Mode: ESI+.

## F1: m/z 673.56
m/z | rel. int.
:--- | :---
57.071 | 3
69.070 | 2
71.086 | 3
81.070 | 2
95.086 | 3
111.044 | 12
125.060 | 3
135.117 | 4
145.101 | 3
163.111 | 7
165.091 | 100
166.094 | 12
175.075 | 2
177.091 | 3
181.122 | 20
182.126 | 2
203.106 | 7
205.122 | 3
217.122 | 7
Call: No formula scored well. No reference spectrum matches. Retention time: 9.4 min.

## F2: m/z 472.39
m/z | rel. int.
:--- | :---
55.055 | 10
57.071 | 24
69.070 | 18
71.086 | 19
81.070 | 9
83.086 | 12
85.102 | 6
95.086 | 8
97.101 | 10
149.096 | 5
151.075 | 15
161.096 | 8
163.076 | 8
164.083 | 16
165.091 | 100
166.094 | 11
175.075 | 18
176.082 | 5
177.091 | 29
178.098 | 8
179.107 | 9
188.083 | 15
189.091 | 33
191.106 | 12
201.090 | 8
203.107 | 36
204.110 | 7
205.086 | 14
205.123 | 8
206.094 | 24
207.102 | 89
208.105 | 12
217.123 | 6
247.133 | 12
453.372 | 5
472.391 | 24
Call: Low-mass fragments fit 97.101 C7H13+, 85.102 C6H13+, 83.086 C6H11+, 81.070 C6H9+, 71.086 C5H11+, 69.070 C5H9+, 57.071 C4H9+, 55.055 C4H7+. No formula scored well. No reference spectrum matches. Retention time: 9.5 min.

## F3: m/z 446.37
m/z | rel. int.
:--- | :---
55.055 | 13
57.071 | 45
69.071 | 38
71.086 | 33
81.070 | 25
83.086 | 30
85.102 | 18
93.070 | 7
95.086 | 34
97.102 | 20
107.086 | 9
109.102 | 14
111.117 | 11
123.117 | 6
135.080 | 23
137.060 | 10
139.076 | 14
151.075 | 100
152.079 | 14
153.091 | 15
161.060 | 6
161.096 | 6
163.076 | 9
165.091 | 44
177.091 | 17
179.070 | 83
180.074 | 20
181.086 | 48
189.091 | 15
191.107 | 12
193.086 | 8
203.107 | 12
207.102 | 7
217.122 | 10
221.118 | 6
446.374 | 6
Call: Tentative composition C29H49O3+. The selected precursor is its M+1 isotope peak. Retention time: 9.5 min.

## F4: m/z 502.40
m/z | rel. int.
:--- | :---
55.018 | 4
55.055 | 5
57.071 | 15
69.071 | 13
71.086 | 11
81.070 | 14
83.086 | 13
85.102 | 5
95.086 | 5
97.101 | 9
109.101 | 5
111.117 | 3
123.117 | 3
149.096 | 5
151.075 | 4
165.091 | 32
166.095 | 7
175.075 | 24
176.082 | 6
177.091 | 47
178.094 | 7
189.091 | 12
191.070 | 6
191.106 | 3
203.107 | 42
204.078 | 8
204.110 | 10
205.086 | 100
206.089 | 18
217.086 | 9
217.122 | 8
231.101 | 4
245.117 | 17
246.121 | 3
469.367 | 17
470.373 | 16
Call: Low-mass fragments fit 97.101 C7H13+, 83.086 C6H11+, 81.070 C6H9+, 71.086 C5H11+, 69.071 C5H9+, 57.071 C4H9+, 55.055 C4H7+. No formula scored well. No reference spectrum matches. Retention time: 9.5 min.

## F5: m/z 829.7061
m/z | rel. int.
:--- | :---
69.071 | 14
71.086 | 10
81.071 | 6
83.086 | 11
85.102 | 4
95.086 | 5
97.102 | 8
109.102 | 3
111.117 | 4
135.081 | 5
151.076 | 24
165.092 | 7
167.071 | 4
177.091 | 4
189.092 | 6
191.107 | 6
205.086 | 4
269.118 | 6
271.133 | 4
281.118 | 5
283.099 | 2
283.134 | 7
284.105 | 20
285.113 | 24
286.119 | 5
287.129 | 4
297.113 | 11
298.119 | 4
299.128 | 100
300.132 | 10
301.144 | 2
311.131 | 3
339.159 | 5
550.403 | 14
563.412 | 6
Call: Low-mass fragments fit 97.102 C7H13+, 83.086 C6H11+, 81.071 C6H9+, 71.086 C5H11+, 69.071 C5H9+. No formula scored well. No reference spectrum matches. Retention time: 9.4 min.

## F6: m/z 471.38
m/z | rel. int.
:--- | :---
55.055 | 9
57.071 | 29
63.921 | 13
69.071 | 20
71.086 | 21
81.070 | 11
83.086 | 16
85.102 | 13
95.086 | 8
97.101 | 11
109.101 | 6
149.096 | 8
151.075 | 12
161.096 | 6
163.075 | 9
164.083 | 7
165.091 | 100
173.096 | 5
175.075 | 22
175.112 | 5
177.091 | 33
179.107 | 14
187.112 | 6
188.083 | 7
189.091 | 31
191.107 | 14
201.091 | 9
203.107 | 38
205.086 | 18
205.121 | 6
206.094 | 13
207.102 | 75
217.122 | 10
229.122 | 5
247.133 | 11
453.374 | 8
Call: Low-mass fragments fit 97.101 C7H13+, 85.102 C6H13+, 83.086 C6H11+, 81.070 C6H9+, 71.086 C5H11+, 69.071 C5H9+, 57.071 C4H9+, 55.055 C4H7+. No formula scored well. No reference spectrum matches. Retention time: 9.5 min.

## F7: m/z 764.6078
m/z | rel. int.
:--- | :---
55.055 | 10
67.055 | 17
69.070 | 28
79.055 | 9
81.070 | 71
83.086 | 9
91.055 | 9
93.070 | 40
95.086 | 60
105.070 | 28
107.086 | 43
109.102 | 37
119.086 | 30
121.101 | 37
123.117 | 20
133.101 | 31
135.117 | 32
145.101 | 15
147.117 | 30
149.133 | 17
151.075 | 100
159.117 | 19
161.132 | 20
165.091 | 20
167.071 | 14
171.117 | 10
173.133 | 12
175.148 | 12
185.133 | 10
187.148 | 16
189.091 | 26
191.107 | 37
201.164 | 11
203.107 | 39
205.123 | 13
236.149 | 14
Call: Low-mass fragments fit 93.070 C7H9+, 91.055 C7H7+, 83.086 C6H11+, 81.070 C6H9+, 79.055 C6H7+, 69.070 C5H9+, 67.055 C5H7+, 55.055 C4H7+. No formula scored well. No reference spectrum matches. Retention time: 9.5 min.

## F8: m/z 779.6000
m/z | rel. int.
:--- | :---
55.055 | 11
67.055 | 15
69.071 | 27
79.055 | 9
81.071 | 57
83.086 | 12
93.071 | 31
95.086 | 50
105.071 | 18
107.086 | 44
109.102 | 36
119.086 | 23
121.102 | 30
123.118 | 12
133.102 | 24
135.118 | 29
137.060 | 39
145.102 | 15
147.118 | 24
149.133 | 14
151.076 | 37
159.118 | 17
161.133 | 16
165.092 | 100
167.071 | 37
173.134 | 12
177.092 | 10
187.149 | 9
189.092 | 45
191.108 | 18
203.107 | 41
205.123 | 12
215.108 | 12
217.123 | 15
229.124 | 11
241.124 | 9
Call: Low-mass fragments fit 161.133 C12H17+, 149.133 C11H17+, 119.086 C9H11+, 109.102 C8H13+, 107.086 C8H11+, 105.071 C8H9+, 95.086 C7H11+, 93.071 C7H9+, 83.086 C6H11+, 81.071 C6H9+, 79.055 C6H7+, 69.071 C5H9+, 67.055 C5H7+, 55.055 C4H7+. No formula scored well. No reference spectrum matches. Retention time: 9.4 min.

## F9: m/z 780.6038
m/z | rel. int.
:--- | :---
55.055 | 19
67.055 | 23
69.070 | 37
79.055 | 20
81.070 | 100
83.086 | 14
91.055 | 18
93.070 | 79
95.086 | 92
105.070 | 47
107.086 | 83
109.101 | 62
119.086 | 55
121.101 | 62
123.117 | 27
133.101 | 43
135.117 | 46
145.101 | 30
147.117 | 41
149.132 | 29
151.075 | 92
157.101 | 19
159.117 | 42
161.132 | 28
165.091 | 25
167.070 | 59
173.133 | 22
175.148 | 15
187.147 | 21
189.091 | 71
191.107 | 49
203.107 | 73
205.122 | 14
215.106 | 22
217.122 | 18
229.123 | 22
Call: Low-mass fragments fit 83.086 C6H11+, 81.070 C6H9+, 79.055 C6H7+, 69.070 C5H9+, 67.055 C5H7+, 55.055 C4H7+. No formula scored well. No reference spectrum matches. Retention time: 9.5 min.

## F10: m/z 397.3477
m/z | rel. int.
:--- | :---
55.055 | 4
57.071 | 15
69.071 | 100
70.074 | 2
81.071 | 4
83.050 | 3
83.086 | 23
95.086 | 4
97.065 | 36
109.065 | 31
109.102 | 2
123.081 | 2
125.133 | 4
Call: Low-mass fragments fit 83.086 C6H11+, 69.071 C5H9+, 57.071 C4H9+. No formula scored well. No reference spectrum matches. Retention time: 9.4 min.

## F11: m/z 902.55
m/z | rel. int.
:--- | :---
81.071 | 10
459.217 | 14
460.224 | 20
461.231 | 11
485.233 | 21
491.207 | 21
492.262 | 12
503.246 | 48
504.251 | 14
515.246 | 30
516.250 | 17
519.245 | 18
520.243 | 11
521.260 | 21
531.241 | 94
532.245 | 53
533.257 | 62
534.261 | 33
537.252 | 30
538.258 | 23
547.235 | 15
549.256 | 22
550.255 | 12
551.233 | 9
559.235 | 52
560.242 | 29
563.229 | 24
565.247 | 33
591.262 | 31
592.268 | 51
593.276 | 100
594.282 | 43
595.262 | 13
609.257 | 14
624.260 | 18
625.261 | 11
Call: Low-mass fragments fit 81.071 C6H9+. No formula scored well. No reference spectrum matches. Retention time: 9.5 min.

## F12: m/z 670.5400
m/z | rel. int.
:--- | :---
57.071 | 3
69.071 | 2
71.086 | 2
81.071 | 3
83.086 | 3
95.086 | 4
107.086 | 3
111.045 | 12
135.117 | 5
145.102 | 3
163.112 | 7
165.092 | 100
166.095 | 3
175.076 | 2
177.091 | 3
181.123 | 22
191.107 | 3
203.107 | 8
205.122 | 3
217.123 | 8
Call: No formula scored well. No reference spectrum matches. Retention time: 9.4 min.

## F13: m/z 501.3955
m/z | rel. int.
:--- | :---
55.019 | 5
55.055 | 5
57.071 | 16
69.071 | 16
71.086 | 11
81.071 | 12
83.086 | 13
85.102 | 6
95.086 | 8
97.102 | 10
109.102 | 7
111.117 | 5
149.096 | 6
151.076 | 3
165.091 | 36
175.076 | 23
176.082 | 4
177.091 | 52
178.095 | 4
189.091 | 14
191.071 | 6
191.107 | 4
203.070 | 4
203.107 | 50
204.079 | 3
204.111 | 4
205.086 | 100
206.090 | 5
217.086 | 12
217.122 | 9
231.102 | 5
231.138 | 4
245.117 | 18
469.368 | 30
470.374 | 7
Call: Low-mass fragments fit 109.102 C8H13+, 97.102 C7H13+, 85.102 C6H13+, 83.086 C6H11+, 81.071 C6H9+, 71.086 C5H11+, 69.071 C5H9+, 57.071 C4H9+, 55.055 C4H7+. No formula scored well. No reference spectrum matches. Retention time: 9.5 min.

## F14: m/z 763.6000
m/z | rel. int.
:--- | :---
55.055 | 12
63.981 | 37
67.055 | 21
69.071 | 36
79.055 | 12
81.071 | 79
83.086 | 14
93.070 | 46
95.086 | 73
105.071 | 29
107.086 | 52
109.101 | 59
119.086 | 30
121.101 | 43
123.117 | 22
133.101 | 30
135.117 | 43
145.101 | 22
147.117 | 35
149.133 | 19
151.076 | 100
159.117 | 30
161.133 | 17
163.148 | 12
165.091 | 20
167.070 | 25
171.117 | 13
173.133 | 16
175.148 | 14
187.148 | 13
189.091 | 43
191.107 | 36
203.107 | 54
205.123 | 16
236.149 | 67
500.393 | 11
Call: Low-mass fragments fit 105.071 C8H9+, 95.086 C7H11+, 93.070 C7H9+, 83.086 C6H11+, 81.071 C6H9+, 79.055 C6H7+, 69.071 C5H9+, 67.055 C5H7+, 55.055 C4H7+. No formula scored well. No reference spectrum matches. Retention time: 9.5 min.

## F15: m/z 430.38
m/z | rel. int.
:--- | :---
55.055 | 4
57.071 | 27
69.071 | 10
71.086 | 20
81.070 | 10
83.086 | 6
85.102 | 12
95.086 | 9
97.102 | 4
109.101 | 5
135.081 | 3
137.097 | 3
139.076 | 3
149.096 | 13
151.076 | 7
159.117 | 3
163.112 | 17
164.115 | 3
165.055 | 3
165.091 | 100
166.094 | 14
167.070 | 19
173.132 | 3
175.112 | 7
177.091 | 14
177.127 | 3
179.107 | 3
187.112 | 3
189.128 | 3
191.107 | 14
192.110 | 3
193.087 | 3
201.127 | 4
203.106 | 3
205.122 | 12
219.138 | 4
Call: Tentative composition C29H49O2+. The selected precursor is its M+1 isotope peak. Retention time: 9.4 min.

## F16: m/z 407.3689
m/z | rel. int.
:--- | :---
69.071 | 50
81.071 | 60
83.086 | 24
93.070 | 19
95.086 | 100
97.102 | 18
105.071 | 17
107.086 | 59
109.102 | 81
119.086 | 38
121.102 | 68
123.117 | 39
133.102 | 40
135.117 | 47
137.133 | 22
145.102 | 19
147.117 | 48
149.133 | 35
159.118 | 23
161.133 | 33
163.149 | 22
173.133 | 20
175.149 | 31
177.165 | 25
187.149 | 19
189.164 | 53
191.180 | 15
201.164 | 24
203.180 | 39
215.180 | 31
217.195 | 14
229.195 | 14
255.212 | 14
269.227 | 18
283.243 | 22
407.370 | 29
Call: Low-mass fragments fit 149.133 C11H17+, 137.133 C10H17+, 119.086 C9H11+, 109.102 C8H13+, 107.086 C8H11+, 105.071 C8H9+, 97.102 C7H13+, 95.086 C7H11+, 93.070 C7H9+, 83.086 C6H11+, 81.071 C6H9+, 69.071 C5H9+. No formula scored well. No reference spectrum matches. Retention time: 9.5 min.

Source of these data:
Organism: Euphorbiaceae
Mass spectrometer: Q-Exactive Plus
Preparation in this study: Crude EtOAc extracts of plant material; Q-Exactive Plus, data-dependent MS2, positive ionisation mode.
Extract: ethyl acetate
Method: Q-Exactive Plus, ddMS2, positive mode
Material: plant crude extract
Setting: New Caledonia
Project: New Caledonian Euphorbiaceae part1
Repository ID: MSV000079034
